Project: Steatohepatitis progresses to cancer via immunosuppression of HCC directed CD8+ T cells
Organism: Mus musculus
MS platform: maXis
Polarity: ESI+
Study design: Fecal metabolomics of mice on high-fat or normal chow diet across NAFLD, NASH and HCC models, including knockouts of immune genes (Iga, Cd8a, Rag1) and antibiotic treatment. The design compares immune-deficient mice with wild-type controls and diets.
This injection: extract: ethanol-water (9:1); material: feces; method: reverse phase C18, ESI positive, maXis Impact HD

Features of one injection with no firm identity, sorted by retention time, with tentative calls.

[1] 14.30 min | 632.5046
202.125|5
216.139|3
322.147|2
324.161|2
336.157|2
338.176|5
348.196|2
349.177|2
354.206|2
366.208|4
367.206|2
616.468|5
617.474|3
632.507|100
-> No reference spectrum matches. Candidate ion formulas, none certain: C35H71NO6P+ 0.24.

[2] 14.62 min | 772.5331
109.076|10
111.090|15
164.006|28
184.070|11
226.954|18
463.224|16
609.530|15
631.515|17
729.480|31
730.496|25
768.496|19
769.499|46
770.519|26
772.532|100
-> Best ion formula, uncertain: C43H76NNaO7P+. This ion alone may not settle the call.

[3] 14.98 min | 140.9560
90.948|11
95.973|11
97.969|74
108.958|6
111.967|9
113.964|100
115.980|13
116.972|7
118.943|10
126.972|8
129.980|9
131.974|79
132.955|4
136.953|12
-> Reads as inorganic or metal-containing ion. Estimated probability 0.80.
